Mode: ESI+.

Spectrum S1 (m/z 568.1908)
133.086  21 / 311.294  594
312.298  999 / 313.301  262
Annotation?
Reads as siloxane background ion. This scan alone may not settle the call. Confidence 0.93. RT = 11.2 min

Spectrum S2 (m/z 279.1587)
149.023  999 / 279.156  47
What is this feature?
Likely formula C16H22O4 ([M+H]+, ion C16H23O4+). Confidence 0.86. RT = 11.6 min.
Chance of each structure for C16H22O4 [M+H]+: Dibutyl phthalate, CCCCOC(=O)c1ccccc1C(=O)OCCCC (0.30) | Diisobutyl phthalate, CC(C)COC(=O)c1ccccc1C(=O)OCC(C)C (0.06) | Octyl hydrogen phthalate, CCCCCCCCOC(=O)c1ccccc1C(=O)O (0.05) | not listed (0.59)
Peak formulas, by exact mass: m/z 279.156 precursor | m/z 149.023 C8H5O3+

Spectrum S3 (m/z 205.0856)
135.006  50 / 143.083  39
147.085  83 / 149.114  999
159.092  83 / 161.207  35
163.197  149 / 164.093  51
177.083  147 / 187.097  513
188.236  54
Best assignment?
Ion formula probably C12H13O3+. This scan alone may not settle the call. Some main peaks are unassigned, so the spectrum may be mixed. RT = 11.0 min

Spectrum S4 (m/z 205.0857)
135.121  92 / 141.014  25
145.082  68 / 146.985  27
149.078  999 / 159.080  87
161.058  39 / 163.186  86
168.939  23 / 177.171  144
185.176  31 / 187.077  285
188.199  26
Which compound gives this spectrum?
Ion formula probably C12H13O3+. This scan alone may not settle the call. Some main peaks are unassigned, so the spectrum may be mixed. RT = 11.6 min

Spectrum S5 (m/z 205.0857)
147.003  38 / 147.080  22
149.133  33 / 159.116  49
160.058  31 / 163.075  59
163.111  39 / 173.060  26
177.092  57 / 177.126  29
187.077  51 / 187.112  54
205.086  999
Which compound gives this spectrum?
Ion formula probably C12H13O3+. RT = 11.6 min

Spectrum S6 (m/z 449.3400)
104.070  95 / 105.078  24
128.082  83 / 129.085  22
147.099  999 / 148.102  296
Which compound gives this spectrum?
Ion formula probably C26H45N2O4+. This scan alone may not settle the call. Some main peaks are unassigned, so the spectrum may be mixed. RT = 11.7 min

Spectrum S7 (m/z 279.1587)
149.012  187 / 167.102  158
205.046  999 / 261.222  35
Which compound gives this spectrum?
Composition C16H23O4+; not identified further. This scan alone may not settle the call. Some main peaks are unassigned, so the spectrum may be mixed. RT = 11.4 min

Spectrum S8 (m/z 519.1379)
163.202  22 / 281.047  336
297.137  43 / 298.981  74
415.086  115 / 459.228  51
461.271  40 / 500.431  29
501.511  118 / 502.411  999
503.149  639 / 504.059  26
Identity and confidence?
Reads as siloxane background ion. This scan alone may not settle the call. Confidence 0.93. RT = 11.3 min

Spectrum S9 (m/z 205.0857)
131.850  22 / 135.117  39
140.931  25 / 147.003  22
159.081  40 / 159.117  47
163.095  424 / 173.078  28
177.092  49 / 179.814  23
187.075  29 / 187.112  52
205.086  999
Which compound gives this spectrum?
Ion formula probably C12H13O3+. This scan alone may not settle the call. RT = 11.8 min

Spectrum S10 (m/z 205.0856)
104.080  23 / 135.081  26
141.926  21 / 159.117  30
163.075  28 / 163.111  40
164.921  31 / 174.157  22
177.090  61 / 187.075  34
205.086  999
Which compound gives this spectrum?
Ion formula probably C12H13O3+. This scan alone may not settle the call. RT = 11.4 min

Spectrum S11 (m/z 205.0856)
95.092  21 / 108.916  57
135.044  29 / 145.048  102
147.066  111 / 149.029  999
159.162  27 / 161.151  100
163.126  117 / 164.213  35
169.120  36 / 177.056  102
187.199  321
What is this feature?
Ion formula probably C12H13O3+. This scan alone may not settle the call. Some main peaks are unassigned, so the spectrum may be mixed. RT = 11.4 min

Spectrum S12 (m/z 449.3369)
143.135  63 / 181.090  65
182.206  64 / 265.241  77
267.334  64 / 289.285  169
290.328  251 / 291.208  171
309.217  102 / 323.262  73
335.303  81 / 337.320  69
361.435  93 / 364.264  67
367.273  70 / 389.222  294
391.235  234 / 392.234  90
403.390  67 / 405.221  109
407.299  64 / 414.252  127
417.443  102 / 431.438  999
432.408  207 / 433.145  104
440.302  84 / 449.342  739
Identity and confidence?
Ion formula probably C26H45N2O4+. This scan alone may not settle the call. Some main peaks are unassigned, so the spectrum may be mixed. RT = 11.3 min

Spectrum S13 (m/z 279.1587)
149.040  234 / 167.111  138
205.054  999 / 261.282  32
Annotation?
Composition C16H23O4+; not identified further. This scan alone may not settle the call. Some main peaks are unassigned, so the spectrum may be mixed. RT = 11.6 min

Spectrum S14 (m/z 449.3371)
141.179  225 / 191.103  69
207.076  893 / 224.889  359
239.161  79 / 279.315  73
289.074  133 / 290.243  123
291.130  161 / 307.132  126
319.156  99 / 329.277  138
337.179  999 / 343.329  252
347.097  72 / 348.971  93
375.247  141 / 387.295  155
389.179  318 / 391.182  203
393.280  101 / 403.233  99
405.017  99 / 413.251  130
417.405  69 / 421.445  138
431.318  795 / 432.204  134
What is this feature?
Ion formula probably C26H45N2O4+. This scan alone may not settle the call. Some main peaks are unassigned, so the spectrum may be mixed. RT = 11.5 min

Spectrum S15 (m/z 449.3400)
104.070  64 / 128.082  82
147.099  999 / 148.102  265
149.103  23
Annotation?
Ion formula probably C26H45N2O4+. This scan alone may not settle the call. Some main peaks are unassigned, so the spectrum may be mixed. RT = 11.8 min

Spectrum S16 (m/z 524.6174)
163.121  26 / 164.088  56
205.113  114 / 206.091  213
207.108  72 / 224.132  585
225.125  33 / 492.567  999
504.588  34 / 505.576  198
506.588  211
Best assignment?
Reads as inorganic or metal-containing ion. This scan alone may not settle the call. Confidence 0.72. RT = 11.8 min

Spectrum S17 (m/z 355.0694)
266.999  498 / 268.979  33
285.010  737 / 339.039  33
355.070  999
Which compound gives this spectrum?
Reads as siloxane background ion. Confidence 0.95. RT = 11.1 min

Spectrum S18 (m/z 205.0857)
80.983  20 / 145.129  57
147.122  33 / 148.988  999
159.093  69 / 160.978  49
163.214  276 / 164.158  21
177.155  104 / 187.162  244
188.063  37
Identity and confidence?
Ion formula probably C12H13O3+. This scan alone may not settle the call. Some main peaks are unassigned, so the spectrum may be mixed. RT = 11.9 min

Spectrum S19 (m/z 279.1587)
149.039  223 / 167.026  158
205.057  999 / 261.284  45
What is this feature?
Composition C16H23O4+; not identified further. This scan alone may not settle the call. Some main peaks are unassigned, so the spectrum may be mixed. RT = 11.8 min

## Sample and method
Organism: Homo sapiens
Instrument: LTQ Velos ETD
Clinical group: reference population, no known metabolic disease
Method: LC-MS/MS lipidomics, positive mode
Material: cerebrospinal fluid
Study: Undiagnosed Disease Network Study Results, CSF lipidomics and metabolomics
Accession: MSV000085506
